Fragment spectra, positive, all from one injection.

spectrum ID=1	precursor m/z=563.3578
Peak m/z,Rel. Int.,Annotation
134.1051,4,
153.0179,5,C7H5O4+
181.0471,10,C7H10NaO4+
226.9531,4,
244.1078,4,
249.0804,4,
270.3157,16,
271.3185,7,
286.3044,5,
291.2224,9,
293.1043,4,
293.1713,100,
293.2372,4,
294.1745,19,
295.1841,7,
306.2516,4,
347.0607,4,
520.1589,5,
END
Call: Ion formula probably C30H52NaO8+. A better scan would help confirm this. RT 424 s.

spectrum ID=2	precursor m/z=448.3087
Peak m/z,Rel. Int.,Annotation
157.1057,27,
158.0814,37,C7H12NO3+
159.1151,47,C12H15+
161.1301,26,
199.1473,38,C15H19+
209.1324,95,C16H17+
211.0995,32,
212.1361,25,
213.1627,63,C16H21+
223.1462,28,C17H19+
225.1600,30,
227.1433,51,C16H19O+
243.1741,27,C17H23O+
263.1779,29,
319.2420,56,C24H31+
320.2349,26,
337.2508,100,C24H33O+
412.2839,69,C26H38NO3+ loss of 2 H2O
END
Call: [M+H-H2O]+ of C26H43NO6; probably glycocholic acid, CC(CCC(=O)NCC(=O)O)C1CCC2C3C(O)CC4CC(O)CCC4(C)C3CC(O)C12C or a near isomer. Class: Steroids and steroid derivatives. RT 312 s.

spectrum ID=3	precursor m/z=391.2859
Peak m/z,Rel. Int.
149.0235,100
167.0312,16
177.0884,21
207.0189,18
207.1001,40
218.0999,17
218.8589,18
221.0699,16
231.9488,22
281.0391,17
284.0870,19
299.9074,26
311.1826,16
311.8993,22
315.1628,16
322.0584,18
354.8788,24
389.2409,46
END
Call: Ion formula probably C24H39O4+. Much of the strong signal is not assigned to this ion. RT 289 s.

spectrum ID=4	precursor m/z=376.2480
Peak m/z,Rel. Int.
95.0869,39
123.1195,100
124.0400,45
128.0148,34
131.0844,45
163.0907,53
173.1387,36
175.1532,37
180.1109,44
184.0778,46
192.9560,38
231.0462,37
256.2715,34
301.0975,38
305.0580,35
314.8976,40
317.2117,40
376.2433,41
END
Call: Ion formula probably C22H34NO4+. Much of the strong signal is not assigned to this ion. RT 403 s.

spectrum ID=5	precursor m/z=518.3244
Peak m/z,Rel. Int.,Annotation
95.0093,10,C3H4NaO2+
104.1057,35,C5H14NO+
125.0529,11,
145.0490,10,
146.9817,49,C2H5NaO4P+
177.1239,11,C10H18NaO+
239.2384,10,C16H31O+
242.2790,10,
290.1541,12,
313.2732,32,C19H37O3+
313.3280,11,
321.9584,11,
415.2215,13,C19H37NaO6P+
452.1655,11,
459.0009,10,
459.2482,100,C21H41NaO7P+ loss of C3H9N
460.2532,24,
515.2863,10,
END
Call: Tentatively the lipid LPC 16:0 (C24H50NO7P, [M+Na]+). RT 395 s.

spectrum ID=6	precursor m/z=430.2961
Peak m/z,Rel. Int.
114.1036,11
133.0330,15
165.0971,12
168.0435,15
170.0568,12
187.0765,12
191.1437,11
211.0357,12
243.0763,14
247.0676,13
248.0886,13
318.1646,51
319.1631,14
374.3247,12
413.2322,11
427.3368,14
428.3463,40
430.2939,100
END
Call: Ion formula probably C24H41NNaO4+. Another ion of the same compound would help confirm this. RT 499 s.

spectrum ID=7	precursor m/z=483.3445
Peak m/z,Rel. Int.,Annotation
104.1045,24,
152.0618,26,
158.0805,24,C7H12NO3+
203.0632,23,
210.1349,23,C8H20NO5+
231.1796,29,
235.1579,23,
255.0497,26,
255.1641,23,
337.2538,46,C24H33O+
338.1823,28,
344.9062,27,
359.0842,34,
367.8877,25,
368.9077,24,
412.2859,100,C26H38NO3+ loss of H9NO3
413.2857,23,C23H41O6+ loss of C3H6N2
414.2854,37,C22H40NO6+ loss of C4H7N
END
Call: [M+NH4]+ of C26H43NO6; a weak lead is glycocholic acid, CC(CCC(=O)NCC(=O)O)C1CCC2C3C(O)CC4CC(O)CCC4(C)C3CC(O)C12C or something close to it. RT 294 s.
Chance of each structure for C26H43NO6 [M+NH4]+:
- 18% glycocholic acid, CC(CCC(=O)NCC(=O)O)C1CCC2C3C(O)CC4CC(O)CCC4(C)C3CC(O)C12C
- 6% CC(CCC(=O)NCC(=O)O)C1CCC2C3CC(O)C4CC(O)CCC4(C)C3CC(O)C12C
- 76% none of these

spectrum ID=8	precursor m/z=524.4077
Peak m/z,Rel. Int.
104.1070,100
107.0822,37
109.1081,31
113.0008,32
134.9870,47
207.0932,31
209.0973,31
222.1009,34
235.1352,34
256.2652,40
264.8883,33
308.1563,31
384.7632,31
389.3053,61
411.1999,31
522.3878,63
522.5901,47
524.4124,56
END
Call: Ion C27H59NO6P+, likely [M+H]+ of C27H58NO6P; structure open. RT 469 s.

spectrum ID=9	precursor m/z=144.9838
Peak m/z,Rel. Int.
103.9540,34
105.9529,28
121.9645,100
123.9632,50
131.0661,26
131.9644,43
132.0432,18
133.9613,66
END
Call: Likely inorganic or metal-containing ion. RT 638 s.

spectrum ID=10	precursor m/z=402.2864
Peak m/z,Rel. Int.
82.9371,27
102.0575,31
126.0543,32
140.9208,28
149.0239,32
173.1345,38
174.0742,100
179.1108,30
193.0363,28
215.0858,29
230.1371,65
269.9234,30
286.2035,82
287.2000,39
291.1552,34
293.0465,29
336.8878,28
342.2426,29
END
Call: Ion formula probably C21H40NO6+. A better scan would help confirm this. Much of the strong signal is not assigned to this ion. RT 344 s.

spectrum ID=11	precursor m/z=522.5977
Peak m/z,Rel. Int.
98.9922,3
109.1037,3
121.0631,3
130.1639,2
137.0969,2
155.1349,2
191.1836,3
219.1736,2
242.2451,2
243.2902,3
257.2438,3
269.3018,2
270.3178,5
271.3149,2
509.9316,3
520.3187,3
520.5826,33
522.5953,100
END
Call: Ion formula probably C36H76N+. RT 652 s.

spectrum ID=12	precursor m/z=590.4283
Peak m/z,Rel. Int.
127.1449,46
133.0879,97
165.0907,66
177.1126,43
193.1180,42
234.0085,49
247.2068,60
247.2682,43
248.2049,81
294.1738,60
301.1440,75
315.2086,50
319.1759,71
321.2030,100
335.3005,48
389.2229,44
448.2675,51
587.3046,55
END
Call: Ion formula probably C31H60NO9+. A better scan would help confirm this. RT 427 s.

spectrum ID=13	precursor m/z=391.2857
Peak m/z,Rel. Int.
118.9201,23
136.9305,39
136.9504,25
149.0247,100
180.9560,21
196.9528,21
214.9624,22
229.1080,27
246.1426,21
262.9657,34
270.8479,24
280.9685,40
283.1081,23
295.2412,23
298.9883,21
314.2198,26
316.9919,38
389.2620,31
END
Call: Ion formula probably C24H39O4+. Much of the strong signal is not assigned to this ion. RT 330 s.

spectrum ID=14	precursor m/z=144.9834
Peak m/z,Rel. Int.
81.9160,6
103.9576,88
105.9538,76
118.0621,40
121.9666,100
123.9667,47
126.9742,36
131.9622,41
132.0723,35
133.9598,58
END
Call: Likely inorganic or metal-containing ion. RT 576 s.

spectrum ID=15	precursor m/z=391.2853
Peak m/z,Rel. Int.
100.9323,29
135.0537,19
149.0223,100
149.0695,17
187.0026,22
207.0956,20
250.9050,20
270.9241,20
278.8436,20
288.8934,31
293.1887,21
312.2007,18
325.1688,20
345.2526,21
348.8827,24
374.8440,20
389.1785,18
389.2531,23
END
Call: Ion formula probably C24H39O4+. A better scan would help confirm this. Much of the strong signal is not assigned to this ion. RT 810 s.

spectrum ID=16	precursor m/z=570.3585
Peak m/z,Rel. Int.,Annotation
104.1044,17,
123.0799,7,C8H11O+
163.1187,8,
183.0667,9,C9H11O4+
184.0749,100,
237.1091,7,
239.2316,7,
305.2128,12,C19H29O3+
307.1510,11,
313.2691,11,
329.1912,7,C17H30O4P+
413.1234,9,
481.4991,7,
492.8816,7,
554.3599,8,
567.3583,7,
568.3257,7,
570.3538,16,C30H53NO7P+ precursor
END
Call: Tentatively the lipid LPC 22:5 (C30H53NO7P, [M]+). RT 394 s.

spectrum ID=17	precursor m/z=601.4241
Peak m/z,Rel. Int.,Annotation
117.0899,60,C6H13O2+
119.0937,38,
157.1041,79,
157.1221,33,C9H17O2+
175.1316,32,C9H19O3+
177.1188,31,
186.1239,100,
215.1513,23,
233.1732,37,C12H25O4+
244.1640,44,
269.1878,31,C19H25O+
279.0871,28,
299.1216,24,
313.1972,33,C24H25+
335.2199,37,C20H31O4+
389.2493,36,C27H33O2+
447.2902,38,C30H39O3+
599.3564,27,
END
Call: Ion formula probably C40H57O4+. RT 472 s.

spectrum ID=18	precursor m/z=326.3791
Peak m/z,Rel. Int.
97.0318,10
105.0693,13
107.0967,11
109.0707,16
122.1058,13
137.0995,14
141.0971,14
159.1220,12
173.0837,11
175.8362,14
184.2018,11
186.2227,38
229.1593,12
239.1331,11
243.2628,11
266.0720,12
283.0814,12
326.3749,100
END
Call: Ion formula probably C22H48N+. Much of the strong signal is not assigned to this ion. RT 423 s.

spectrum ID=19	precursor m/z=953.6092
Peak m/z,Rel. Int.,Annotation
133.0860,29,
221.1114,23,C8H17N2O5+
245.1509,24,
265.1023,20,
355.2588,17,
395.1750,21,
431.2845,20,
467.3582,21,
485.0653,17,
488.2957,100,
489.3055,62,
714.5709,18,
728.1381,21,
765.2492,20,
846.2463,25,
857.1898,26,
869.4708,20,
944.0062,25,
END
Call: Ion formula probably C52H86N2NaO12+. A better scan would help confirm this. RT 303 s.

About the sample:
Listed for the study as a whole: Acropora, Porites
Instrument: maXis
Run details: transect sample: B; material: coral or algae tissue disc; setting: Starbuck island; method: maXis qTOF positive mode; extract: 70% methanol
Title: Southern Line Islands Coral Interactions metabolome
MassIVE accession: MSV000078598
